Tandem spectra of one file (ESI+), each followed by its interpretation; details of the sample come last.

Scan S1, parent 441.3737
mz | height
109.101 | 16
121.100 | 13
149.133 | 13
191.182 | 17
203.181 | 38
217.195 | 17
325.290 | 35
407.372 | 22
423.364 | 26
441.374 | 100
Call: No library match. No formula scored well. Small ions: 149.133 C11H17+, 109.101 C8H13+. Retention 15.2 min.

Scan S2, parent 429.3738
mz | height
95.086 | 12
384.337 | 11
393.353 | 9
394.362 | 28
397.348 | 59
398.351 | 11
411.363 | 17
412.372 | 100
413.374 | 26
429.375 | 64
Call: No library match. No formula scored well. Small ions: 95.086 C7H11+. Retention 15.2 min.

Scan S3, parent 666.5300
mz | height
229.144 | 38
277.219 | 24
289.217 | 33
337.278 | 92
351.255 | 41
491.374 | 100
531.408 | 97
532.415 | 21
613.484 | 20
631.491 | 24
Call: Ion formula probably C39H72NO7+. This scan alone may not settle the call. Retention 15.2 min.

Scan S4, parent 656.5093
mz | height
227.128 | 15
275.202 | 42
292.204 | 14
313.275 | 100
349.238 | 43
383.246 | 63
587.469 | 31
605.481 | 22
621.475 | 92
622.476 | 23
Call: Ion formula C37H70NO8+; adduct and structure open. Retention 15.3 min.

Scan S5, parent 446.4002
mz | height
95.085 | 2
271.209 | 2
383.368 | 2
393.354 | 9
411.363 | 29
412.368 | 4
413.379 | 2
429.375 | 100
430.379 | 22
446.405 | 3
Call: Ion formula C29H52NO2+; adduct and structure open. This scan alone may not settle the call. Retention 15.3 min.

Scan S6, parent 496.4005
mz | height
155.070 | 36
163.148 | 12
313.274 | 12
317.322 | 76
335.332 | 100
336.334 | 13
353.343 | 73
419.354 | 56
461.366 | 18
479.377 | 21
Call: Ion formula probably C29H54NO5+. This scan alone may not settle the call. Retention 15.3 min.

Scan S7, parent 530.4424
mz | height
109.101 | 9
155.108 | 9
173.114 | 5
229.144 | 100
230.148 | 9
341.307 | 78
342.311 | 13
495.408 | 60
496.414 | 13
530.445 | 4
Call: Ion formula C30H60NO6+; adduct and structure open. This scan alone may not settle the call. Retention 15.3 min.

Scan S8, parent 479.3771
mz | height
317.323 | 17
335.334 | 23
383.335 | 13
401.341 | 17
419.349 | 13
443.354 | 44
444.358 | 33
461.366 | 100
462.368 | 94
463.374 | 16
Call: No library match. No formula scored well. Neutral losses: H2O to 461.366, 2 H2O to 443.354, C6H10O5 to 317.323. Retention 15.3 min.

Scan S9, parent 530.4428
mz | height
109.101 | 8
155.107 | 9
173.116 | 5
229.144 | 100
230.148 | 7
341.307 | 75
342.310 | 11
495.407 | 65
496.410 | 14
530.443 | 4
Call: Ion formula C30H60NO6+; adduct and structure open. This scan alone may not settle the call. Retention 15.4 min.

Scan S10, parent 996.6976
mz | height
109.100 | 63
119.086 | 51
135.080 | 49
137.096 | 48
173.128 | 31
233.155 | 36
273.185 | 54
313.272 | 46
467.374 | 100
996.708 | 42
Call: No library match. No formula scored well. Small ions: 135.080 C9H11O+, 119.086 C9H11+, 109.100 C8H13+. Retention 15.4 min.

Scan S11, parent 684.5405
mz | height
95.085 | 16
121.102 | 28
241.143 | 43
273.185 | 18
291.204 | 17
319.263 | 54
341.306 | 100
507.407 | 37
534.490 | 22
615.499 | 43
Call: Ion C39H74NO8+, likely [M+NH4]+ of C39H70O8; structure open. Retention 15.4 min.

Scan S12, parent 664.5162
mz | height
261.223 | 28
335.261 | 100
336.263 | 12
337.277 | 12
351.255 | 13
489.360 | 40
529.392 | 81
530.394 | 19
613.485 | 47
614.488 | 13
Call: Ion formula probably C39H70NO7+. Retention 15.4 min.

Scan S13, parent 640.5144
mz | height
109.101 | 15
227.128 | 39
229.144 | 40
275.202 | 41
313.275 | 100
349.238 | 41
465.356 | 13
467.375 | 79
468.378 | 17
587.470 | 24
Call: Ion formula C37H70NO7+; adduct and structure open. This scan alone may not settle the call. Retention 15.4 min.

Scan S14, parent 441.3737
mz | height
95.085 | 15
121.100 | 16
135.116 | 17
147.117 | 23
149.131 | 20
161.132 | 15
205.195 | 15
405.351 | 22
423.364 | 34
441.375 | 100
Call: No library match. No formula scored well. Neutral losses: 2 H2O to 405.351. Small ions: 161.132 C12H17+, 149.131 C11H17+, 95.085 C7H11+. Retention 15.4 min.

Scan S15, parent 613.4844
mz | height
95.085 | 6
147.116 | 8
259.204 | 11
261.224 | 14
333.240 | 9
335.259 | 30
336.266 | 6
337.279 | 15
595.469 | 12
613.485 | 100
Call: Ion formula C39H65O5+; adduct and structure open. This scan alone may not settle the call. Retention 15.6 min.

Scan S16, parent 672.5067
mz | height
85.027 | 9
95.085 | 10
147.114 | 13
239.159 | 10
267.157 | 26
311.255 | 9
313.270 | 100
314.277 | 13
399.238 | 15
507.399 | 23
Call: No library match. No formula scored well. Small ions: 95.085 C7H11+. Retention 15.6 min.

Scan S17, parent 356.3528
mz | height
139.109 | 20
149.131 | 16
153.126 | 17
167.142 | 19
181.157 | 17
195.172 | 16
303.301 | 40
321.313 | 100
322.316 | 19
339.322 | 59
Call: Ion formula C22H46NO2+; adduct and structure open. This scan alone may not settle the call. Retention 15.6 min.

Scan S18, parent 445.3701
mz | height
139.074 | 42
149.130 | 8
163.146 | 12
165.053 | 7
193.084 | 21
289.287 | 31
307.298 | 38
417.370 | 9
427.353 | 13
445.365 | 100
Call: Ion formula probably C29H49O3+. This scan alone may not settle the call. Retention 15.6 min.

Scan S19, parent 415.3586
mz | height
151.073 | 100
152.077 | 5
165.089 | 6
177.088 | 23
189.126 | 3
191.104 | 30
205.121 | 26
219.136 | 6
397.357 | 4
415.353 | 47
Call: Ion formula probably C28H47O2+. This scan alone may not settle the call. Some main peaks are unassigned, so the spectrum may be mixed. Retention 15.7 min.

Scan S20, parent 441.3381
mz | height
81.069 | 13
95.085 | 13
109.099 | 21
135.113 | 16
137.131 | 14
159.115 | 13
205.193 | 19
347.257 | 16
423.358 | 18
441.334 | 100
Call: Ion formula C29H45O3+; adduct and structure open. This scan alone may not settle the call. Some main peaks are unassigned, so the spectrum may be mixed. Retention 15.7 min.

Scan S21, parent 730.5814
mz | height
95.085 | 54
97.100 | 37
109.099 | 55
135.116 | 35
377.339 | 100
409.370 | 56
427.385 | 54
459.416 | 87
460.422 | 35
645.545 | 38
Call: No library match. No formula scored well. Small ions: 95.085 C7H11+. Retention 15.8 min.

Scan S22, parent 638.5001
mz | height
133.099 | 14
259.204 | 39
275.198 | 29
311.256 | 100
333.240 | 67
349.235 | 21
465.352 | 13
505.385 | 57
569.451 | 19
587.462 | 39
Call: Ion formula C37H68NO7+; adduct and structure open. This scan alone may not settle the call. Retention 15.8 min.

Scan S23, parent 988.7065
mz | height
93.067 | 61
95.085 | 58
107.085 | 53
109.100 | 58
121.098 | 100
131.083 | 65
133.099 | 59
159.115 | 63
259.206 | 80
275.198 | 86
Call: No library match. No formula scored well. Small ions: 109.100 C8H13+, 107.085 C8H11+, 95.085 C7H11+. Retention 15.8 min.

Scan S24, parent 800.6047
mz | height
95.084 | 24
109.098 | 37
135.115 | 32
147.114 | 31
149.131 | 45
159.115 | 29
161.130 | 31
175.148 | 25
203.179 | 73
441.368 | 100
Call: Ion formula probably C48H82NO8+. This scan alone may not settle the call. Retention 15.8 min.

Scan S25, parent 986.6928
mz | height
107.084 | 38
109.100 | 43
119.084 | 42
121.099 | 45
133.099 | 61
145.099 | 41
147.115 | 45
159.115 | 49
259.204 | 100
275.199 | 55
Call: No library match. No formula scored well. Retention 15.9 min.

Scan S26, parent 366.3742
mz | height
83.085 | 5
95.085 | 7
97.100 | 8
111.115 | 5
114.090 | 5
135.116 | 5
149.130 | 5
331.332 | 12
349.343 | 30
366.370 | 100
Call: Ion formula C24H48NO+; adduct and structure open. Retention 15.9 min.

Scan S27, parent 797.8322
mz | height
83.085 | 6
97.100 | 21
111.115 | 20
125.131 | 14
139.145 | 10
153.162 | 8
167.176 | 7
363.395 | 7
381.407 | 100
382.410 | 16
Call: Ion formula probably C52H109O4+. Likely class: Fatty Acyls. This ion alone may not settle the call. Retention 15.9 min.

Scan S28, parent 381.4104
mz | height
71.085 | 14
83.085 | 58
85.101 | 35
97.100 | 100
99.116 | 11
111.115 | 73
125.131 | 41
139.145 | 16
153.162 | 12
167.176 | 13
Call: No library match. No formula scored well. Small ions: 99.116 C7H15+, 85.101 C6H13+, 83.085 C6H11+, 71.085 C5H11+. Retention 15.9 min.

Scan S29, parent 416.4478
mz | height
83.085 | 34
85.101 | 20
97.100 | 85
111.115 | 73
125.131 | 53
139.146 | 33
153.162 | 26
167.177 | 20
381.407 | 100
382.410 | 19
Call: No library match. No formula scored well. Small ions: 85.101 C6H13+, 83.085 C6H11+. Retention 15.9 min.

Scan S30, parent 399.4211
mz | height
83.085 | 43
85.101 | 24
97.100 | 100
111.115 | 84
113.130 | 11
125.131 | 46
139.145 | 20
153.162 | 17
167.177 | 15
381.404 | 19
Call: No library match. No formula scored well. Small ions: 97.100 C7H13+, 85.101 C6H13+, 83.085 C6H11+. Retention 15.9 min.

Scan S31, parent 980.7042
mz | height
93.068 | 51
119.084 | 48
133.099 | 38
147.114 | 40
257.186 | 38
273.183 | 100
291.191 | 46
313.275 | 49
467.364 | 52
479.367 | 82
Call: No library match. No formula scored well. Retention 15.9 min.

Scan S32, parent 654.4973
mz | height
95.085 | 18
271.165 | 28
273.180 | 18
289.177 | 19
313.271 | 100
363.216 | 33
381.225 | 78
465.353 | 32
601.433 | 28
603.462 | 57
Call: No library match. No formula scored well. Small ions: 95.085 C7H11+. Retention 16.0 min.

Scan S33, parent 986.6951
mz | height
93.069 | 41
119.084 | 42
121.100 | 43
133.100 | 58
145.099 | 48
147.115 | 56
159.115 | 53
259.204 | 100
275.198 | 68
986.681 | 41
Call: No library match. No formula scored well. Small ions: 93.069 C7H9+. Retention 16.0 min.

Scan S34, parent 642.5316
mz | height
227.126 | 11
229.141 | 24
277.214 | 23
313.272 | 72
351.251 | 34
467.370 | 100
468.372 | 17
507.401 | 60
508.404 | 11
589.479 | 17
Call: Ion C37H72NO7+, likely [M+NH4]+ of C37H68O7; structure open. This scan alone may not settle the call. Retention 16.0 min.

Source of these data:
Organism: Euphorbia segetalis
Mass spectrometer: Maxis II q-TOF
Preparation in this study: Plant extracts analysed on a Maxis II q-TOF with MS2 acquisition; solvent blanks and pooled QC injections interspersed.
Data set: Various plant parts
Accession: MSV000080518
